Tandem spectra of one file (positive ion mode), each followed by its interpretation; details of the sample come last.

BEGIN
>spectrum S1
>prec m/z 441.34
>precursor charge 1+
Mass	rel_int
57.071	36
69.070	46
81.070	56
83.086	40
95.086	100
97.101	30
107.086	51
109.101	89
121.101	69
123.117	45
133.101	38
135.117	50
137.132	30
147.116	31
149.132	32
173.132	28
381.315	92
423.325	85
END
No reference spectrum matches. No formula scored well. Low-mass fragments fit 173.132 C13H17+, 149.132 C11H17+, 137.132 C10H17+, 109.101 C8H13+, 107.086 C8H11+, 97.101 C7H13+, 95.086 C7H11+, 83.086 C6H11+, 81.070 C6H9+, 69.070 C5H9+, 57.071 C4H9+. Elutes at 8.1 min.

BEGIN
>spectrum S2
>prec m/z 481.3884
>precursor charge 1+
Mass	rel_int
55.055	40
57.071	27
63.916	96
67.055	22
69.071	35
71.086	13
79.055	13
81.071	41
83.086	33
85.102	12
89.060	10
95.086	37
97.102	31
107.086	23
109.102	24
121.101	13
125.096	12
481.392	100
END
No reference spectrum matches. No formula scored well. Low-mass fragments fit 125.096 C8H13O+, 109.102 C8H13+, 107.086 C8H11+, 97.102 C7H13+, 95.086 C7H11+, 89.060 C4H9O2+, 85.102 C6H13+, 83.086 C6H11+, 81.071 C6H9+, 79.055 C6H7+, 71.086 C5H11+, 69.071 C5H9+, 67.055 C5H7+, 57.071 C4H9+, 55.055 C4H7+. Elutes at 8.0 min.

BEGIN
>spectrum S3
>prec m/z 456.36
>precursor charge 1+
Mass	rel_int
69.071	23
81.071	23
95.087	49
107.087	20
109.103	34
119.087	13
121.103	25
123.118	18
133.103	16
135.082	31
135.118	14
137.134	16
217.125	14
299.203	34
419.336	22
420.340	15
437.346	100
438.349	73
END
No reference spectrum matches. No formula scored well. Elutes at 8.1 min.

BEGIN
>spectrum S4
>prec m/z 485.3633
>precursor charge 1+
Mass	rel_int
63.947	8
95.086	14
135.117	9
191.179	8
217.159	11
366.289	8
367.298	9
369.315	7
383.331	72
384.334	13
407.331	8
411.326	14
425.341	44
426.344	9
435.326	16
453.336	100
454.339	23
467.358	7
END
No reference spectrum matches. No formula scored well. Low-mass fragments fit 95.086 C7H11+. Elutes at 8.0 min.

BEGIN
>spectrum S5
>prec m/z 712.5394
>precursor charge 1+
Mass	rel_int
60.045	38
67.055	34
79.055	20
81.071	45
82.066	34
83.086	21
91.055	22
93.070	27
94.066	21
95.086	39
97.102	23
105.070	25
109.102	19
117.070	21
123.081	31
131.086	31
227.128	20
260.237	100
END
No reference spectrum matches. No formula scored well. Low-mass fragments fit 131.086 C10H11+, 123.081 C8H11O+, 117.070 C9H9+, 109.102 C8H13+, 105.070 C8H9+, 97.102 C7H13+, 95.086 C7H11+, 94.066 C6H8N+, 93.070 C7H9+, 91.055 C7H7+, 83.086 C6H11+, 82.066 C5H8N+, 81.071 C6H9+, 79.055 C6H7+, 67.055 C5H7+, 60.045 C2H6NO+. Possible markers: 91.055 (benzyl or tropylium). Elutes at 8.2 min.

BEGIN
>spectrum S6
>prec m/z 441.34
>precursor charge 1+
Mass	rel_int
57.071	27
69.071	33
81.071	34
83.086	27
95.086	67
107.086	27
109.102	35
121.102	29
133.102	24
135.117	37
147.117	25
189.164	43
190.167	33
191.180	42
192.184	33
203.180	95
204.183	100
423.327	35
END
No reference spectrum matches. No formula scored well. Low-mass fragments fit 109.102 C8H13+, 107.086 C8H11+, 95.086 C7H11+, 83.086 C6H11+, 81.071 C6H9+, 69.071 C5H9+, 57.071 C4H9+. Elutes at 7.9 min.

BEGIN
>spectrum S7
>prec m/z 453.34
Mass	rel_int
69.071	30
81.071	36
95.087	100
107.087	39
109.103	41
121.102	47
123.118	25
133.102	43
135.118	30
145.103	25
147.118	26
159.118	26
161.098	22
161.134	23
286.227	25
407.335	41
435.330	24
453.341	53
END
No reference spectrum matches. No formula scored well. Elutes at 8.1 min.

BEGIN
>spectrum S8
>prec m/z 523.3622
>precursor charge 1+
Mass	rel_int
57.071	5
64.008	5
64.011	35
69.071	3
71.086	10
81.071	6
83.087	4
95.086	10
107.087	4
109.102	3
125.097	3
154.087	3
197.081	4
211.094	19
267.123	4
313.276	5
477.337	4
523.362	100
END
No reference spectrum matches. No formula scored well. Low-mass fragments fit 154.087 C8H12NO2+, 109.102 C8H13+, 95.086 C7H11+. Elutes at 7.9 min.

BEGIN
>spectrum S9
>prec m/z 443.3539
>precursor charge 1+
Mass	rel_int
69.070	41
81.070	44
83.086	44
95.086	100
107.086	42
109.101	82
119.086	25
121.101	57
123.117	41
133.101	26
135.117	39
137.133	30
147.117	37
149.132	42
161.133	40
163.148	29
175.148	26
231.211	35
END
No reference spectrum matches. No formula scored well. Low-mass fragments fit 163.148 C12H19+, 161.133 C12H17+, 149.132 C11H17+, 137.133 C10H17+, 119.086 C9H11+, 109.101 C8H13+, 107.086 C8H11+, 95.086 C7H11+, 83.086 C6H11+, 81.070 C6H9+, 69.070 C5H9+. Elutes at 8.2 min.

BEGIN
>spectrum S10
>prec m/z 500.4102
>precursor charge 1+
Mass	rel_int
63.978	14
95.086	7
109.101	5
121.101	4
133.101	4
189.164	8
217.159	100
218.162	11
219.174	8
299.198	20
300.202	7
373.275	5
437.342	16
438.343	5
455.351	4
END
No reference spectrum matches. No formula scored well. Low-mass fragments fit 95.086 C7H11+. Elutes at 8.1 min.

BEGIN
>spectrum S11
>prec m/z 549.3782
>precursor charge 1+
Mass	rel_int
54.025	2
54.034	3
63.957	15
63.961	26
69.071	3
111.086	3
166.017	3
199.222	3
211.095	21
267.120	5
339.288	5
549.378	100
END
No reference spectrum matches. No formula scored well. Low-mass fragments fit 69.071 C5H9+, 54.034 C3H4N+. Elutes at 7.9 min.

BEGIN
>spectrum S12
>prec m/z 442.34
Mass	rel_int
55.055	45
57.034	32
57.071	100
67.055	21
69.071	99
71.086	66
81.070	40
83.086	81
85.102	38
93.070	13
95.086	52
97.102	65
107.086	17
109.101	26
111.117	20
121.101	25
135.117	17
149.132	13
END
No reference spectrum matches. No formula scored well. Low-mass fragments fit 149.132 C11H17+, 111.117 C8H15+, 109.101 C8H13+, 107.086 C8H11+, 97.102 C7H13+, 95.086 C7H11+, 93.070 C7H9+, 85.102 C6H13+, 83.086 C6H11+, 81.070 C6H9+, 71.086 C5H11+, 69.071 C5H9+, 67.055 C5H7+, 57.071 C4H9+, 57.034 C3H5O+, 55.055 C4H7+. Elutes at 8.0 min.

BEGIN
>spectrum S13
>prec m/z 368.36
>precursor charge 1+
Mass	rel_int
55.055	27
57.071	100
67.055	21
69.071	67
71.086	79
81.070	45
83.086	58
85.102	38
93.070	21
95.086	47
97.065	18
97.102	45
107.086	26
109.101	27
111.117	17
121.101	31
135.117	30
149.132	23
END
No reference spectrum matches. No formula scored well. Low-mass fragments fit 149.132 C11H17+, 111.117 C8H15+, 109.101 C8H13+, 107.086 C8H11+, 97.102 C7H13+, 97.065 C6H9O+, 95.086 C7H11+, 93.070 C7H9+, 85.102 C6H13+, 83.086 C6H11+, 81.070 C6H9+, 71.086 C5H11+, 69.071 C5H9+, 67.055 C5H7+, 57.071 C4H9+, 55.055 C4H7+. Elutes at 8.2 min.

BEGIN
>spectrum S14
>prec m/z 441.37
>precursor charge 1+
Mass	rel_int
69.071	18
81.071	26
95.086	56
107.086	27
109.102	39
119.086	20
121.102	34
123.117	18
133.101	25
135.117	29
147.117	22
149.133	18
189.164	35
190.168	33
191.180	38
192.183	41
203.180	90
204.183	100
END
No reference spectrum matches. No formula scored well. Low-mass fragments fit 149.133 C11H17+, 119.086 C9H11+, 109.102 C8H13+, 107.086 C8H11+, 95.086 C7H11+, 81.071 C6H9+, 69.071 C5H9+. Elutes at 7.9 min.

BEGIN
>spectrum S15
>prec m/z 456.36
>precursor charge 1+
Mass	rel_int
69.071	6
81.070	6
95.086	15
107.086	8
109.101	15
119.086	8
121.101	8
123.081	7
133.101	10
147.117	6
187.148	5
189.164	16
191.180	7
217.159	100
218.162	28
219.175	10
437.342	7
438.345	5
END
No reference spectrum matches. No formula scored well. Low-mass fragments fit 123.081 C8H11O+, 119.086 C9H11+, 109.101 C8H13+, 107.086 C8H11+, 95.086 C7H11+, 81.070 C6H9+, 69.071 C5H9+. Elutes at 8.1 min.

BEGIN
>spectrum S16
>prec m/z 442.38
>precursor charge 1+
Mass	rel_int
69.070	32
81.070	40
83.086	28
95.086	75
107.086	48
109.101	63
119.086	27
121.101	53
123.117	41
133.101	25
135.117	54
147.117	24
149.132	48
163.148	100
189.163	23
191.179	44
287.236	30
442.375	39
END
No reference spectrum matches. No formula scored well. Low-mass fragments fit 163.148 C12H19+, 149.132 C11H17+, 119.086 C9H11+, 109.101 C8H13+, 107.086 C8H11+, 95.086 C7H11+, 83.086 C6H11+, 81.070 C6H9+, 69.070 C5H9+. Elutes at 8.2 min.

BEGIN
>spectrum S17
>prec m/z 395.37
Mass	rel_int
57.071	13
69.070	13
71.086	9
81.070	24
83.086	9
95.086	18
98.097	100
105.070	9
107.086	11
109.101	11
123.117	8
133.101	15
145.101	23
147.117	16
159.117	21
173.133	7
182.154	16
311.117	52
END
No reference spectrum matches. No formula scored well. Low-mass fragments fit 173.133 C13H17+, 159.117 C12H15+, 145.101 C11H13+, 109.101 C8H13+, 107.086 C8H11+, 105.070 C8H9+, 98.097 C6H12N+, 95.086 C7H11+, 83.086 C6H11+, 81.070 C6H9+, 71.086 C5H11+, 69.070 C5H9+, 57.071 C4H9+. Elutes at 8.1 min.

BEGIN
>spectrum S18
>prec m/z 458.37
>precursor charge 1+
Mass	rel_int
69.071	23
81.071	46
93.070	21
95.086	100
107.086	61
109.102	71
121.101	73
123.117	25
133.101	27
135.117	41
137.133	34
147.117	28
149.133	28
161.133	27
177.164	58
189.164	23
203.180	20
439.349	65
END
Ion C30H49O3+, likely [M+H]+ of C30H48O3; structure open. What was isolated is the M+1 isotope of that ion. Elutes at 8.0 min.

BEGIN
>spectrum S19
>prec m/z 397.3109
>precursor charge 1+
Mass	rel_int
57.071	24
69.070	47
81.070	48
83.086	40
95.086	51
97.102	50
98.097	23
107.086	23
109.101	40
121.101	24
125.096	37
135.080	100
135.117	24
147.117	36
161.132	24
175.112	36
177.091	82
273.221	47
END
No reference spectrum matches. No formula scored well. Low-mass fragments fit 161.132 C12H17+, 109.101 C8H13+, 107.086 C8H11+, 98.097 C6H12N+, 97.102 C7H13+, 95.086 C7H11+, 83.086 C6H11+, 81.070 C6H9+, 69.070 C5H9+, 57.071 C4H9+. Elutes at 8.2 min.

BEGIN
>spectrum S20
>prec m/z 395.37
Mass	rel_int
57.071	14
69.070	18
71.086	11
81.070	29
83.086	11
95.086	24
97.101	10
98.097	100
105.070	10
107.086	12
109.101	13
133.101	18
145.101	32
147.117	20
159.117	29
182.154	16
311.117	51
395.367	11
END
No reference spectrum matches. No formula scored well. Low-mass fragments fit 159.117 C12H15+, 145.101 C11H13+, 109.101 C8H13+, 107.086 C8H11+, 105.070 C8H9+, 98.097 C6H12N+, 97.101 C7H13+, 95.086 C7H11+, 83.086 C6H11+, 81.070 C6H9+, 71.086 C5H11+, 69.070 C5H9+, 57.071 C4H9+. Elutes at 8.0 min.

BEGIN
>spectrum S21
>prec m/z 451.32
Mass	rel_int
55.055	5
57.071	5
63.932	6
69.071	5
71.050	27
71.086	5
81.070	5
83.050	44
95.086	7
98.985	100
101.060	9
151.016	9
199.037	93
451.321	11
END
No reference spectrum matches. No formula scored well. Low-mass fragments fit 101.060 C5H9O2+, 95.086 C7H11+, 83.050 C5H7O+, 81.070 C6H9+, 71.086 C5H11+, 71.050 C4H7O+, 69.071 C5H9+. Elutes at 8.0 min.

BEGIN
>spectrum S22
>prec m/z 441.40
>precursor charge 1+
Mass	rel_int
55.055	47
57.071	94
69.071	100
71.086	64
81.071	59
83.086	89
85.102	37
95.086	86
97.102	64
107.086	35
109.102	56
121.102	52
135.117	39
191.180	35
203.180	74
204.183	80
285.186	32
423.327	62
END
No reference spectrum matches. No formula scored well. Low-mass fragments fit 109.102 C8H13+, 107.086 C8H11+, 97.102 C7H13+, 95.086 C7H11+, 85.102 C6H13+, 83.086 C6H11+, 81.071 C6H9+, 71.086 C5H11+, 69.071 C5H9+. Elutes at 7.9 min.

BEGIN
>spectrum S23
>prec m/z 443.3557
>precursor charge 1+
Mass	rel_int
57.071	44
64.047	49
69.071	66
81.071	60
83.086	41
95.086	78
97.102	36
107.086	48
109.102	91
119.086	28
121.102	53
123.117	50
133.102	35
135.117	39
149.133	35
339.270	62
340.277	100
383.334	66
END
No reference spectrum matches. No formula scored well. Low-mass fragments fit 149.133 C11H17+, 119.086 C9H11+, 109.102 C8H13+, 107.086 C8H11+, 97.102 C7H13+, 95.086 C7H11+, 83.086 C6H11+, 81.071 C6H9+. Elutes at 8.0 min.

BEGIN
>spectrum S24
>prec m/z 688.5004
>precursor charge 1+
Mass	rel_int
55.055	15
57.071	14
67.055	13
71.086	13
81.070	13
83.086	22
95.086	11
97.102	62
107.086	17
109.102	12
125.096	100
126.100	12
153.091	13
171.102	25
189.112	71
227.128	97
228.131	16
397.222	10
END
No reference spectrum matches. No formula scored well. Low-mass fragments fit 125.096 C8H13O+, 109.102 C8H13+, 107.086 C8H11+, 97.102 C7H13+, 95.086 C7H11+, 83.086 C6H11+, 81.070 C6H9+, 71.086 C5H11+, 67.055 C5H7+, 57.071 C4H9+, 55.055 C4H7+. Elutes at 8.2 min.

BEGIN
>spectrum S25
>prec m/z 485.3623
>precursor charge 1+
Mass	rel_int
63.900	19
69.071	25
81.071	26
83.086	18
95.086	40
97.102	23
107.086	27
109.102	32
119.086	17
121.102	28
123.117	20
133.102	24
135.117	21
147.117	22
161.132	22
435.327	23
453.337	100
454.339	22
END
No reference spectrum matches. No formula scored well. Low-mass fragments fit 161.132 C12H17+, 119.086 C9H11+, 109.102 C8H13+, 107.086 C8H11+, 97.102 C7H13+, 95.086 C7H11+, 83.086 C6H11+, 81.071 C6H9+, 69.071 C5H9+. Elutes at 8.1 min.

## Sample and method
Sample origin: Euphorbiaceae
Instrument: Q-Exactive Plus
Preparation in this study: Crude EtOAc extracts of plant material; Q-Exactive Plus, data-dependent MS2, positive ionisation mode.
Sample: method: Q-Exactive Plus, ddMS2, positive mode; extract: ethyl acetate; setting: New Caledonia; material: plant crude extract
Project: New Caledonian Euphorbiaceae part1
Keywords: euphorbiaceae, new-caledonia
